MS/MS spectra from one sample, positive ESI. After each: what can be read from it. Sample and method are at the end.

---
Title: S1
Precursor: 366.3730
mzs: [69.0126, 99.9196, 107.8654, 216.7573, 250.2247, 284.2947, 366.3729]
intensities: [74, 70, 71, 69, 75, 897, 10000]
ion: [null, null, null, null, null, "C18H38NO+ (loss of C6H10)", "C24H48NO+ (precursor)"]
Assignment: Best ion formula, uncertain: C24H48NO+. RT 15.3 min. CE 21.
Ranked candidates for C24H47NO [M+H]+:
- N-cyclohexyloctadecanamide, CCCCCCCCCCCCCCCCCC(=O)NC1CCCCC1: 14%
- none of these: 86%

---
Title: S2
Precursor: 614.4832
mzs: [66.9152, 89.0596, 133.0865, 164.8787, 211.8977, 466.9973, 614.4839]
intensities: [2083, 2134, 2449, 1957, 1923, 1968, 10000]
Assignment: Best ion formula, uncertain: C31H68NO10+. RT 15.4 min. CE 21.

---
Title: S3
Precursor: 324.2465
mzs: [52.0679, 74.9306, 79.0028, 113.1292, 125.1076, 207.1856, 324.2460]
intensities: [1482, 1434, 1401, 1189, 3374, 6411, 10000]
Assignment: Formula candidates: C18H34N3S+ 0.30. RT 15.4 min. CE 21.

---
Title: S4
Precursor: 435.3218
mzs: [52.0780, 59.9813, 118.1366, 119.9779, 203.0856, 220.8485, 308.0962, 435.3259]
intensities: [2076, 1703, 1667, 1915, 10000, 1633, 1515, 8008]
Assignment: Formula candidates: C25H43N2O4+ 0.14. RT 15.4 min. CE 21.

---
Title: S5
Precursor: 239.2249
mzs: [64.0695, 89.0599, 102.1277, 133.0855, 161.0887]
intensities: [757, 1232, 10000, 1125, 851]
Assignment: Unassigned. RT 15.4 min. CE 21.

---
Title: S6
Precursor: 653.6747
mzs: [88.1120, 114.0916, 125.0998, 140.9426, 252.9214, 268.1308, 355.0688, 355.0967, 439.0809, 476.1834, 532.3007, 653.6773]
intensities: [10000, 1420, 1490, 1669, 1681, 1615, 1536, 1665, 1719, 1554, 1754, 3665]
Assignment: No confident match or formula. RT 15.4 min. CE 21.

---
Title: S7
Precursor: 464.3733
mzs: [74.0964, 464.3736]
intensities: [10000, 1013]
ion: ["C4H12N+", "C28H50NO4+ (precursor)"]
Assignment: Best ion formula, uncertain: C28H50NO4+. RT 15.5 min. CE 21.

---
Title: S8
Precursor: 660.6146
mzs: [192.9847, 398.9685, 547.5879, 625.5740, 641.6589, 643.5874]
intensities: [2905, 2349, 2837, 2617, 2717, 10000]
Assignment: Likely inorganic or metal-containing ion. RT 15.5 min. CE 21.

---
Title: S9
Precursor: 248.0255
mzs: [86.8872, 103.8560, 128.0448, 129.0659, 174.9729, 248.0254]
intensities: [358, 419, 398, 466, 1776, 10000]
ion: [null, null, "C4H6N3O2+", "C5H9N2O2+", "C5H4ClN2OS+ (loss of C3H7NO)", "C8H11ClN3O2S+ (precursor)"]
Assignment: [M+H]+ of C8H10ClN3O2S; probably Thiamethoxam urea, CN1COCN(Cc2cnc(Cl)s2)C1=O or a near isomer. RT 15.5 min. CE 21.
Ranked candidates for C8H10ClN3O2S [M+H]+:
- Thiamethoxam urea, CN1COCN(Cc2cnc(Cl)s2)C1=O: 42%
- none of these: 58%

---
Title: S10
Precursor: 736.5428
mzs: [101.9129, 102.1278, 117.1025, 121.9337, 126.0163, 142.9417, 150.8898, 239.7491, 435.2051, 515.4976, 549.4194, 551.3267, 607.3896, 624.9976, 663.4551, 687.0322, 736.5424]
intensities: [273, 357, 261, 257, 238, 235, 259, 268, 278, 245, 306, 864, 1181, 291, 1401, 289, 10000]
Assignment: Not annotated. RT 15.6 min. CE 21.

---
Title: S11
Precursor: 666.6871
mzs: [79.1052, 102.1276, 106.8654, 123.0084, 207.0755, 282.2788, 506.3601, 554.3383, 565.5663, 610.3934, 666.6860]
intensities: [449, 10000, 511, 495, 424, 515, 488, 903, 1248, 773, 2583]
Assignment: Formula candidates: C42H88N3O2+ 0.23. RT 15.6 min. CE 21.

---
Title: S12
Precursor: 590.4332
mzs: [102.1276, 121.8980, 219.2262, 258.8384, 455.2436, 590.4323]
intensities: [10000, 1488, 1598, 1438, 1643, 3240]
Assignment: Formula candidates: C35H61NO4P+ 0.20. RT 15.6 min. CE 21.

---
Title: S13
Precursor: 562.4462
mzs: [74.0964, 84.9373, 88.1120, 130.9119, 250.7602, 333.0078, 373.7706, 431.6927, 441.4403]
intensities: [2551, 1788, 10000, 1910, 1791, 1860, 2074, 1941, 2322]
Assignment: Formula candidates: C34H60NO5+ 0.13. The spectrum may be mixed. RT 15.7 min. CE 21.

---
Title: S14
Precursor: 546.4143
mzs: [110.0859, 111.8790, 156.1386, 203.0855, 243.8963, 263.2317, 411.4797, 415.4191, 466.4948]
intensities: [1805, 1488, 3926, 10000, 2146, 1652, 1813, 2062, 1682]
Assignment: Formula candidates: C33H56NO5+ 0.19. RT 15.7 min. CE 21.

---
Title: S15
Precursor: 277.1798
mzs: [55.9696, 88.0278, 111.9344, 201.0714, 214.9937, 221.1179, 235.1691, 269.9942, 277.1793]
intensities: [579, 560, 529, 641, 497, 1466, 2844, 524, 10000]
ion: [null, null, null, null, null, "C13H17O3+ (loss of C4H8)", "C15H23O2+ (loss of C2H2O)", null, "C17H25O3+ (precursor)"]
Assignment: Best ion formula, uncertain: C17H25O3+. RT 15.7 min. CE 21.

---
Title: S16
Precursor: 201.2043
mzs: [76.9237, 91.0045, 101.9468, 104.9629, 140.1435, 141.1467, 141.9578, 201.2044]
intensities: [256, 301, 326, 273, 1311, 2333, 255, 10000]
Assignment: Composition C12H26NO+; not identified further. What was isolated is the M+1 isotope of that ion. RT 15.8 min. CE 21.

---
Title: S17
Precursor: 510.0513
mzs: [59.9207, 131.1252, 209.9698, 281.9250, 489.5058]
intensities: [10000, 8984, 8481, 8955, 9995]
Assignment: Likely inorganic or metal-containing ion. RT 15.8 min. CE 21.

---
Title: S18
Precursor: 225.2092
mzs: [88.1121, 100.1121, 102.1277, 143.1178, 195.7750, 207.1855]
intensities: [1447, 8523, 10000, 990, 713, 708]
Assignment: Unknown. The spectrum may be mixed. RT 15.8 min. CE 21.

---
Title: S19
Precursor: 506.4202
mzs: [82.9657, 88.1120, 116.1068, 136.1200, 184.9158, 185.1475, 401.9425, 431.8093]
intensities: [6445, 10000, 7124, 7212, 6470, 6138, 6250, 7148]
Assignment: Best ion formula, uncertain: C31H56NO4+. A better scan would help confirm this. Much of the strong signal is not assigned to this ion. The spectrum may be mixed. RT 15.8 min. CE 21.

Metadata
Organism: Homo sapiens; human cytomegalovirus
Acquired on: Thermo Orbitrap Exploris 240
Preparation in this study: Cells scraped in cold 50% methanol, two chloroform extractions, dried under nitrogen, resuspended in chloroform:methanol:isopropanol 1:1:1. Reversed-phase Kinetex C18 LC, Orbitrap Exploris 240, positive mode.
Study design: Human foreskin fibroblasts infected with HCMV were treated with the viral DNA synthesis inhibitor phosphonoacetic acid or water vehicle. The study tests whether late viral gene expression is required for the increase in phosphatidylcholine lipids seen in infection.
This injection: dose: 100 ug/mL; material: cultured primary fibroblast cells; strain: primary human foreskin fibroblasts (HFF); method: positive mode, reversed phase C18; time: 72 hours post infection; treatment: HCMV infection with phosphonoacetic acid
Study: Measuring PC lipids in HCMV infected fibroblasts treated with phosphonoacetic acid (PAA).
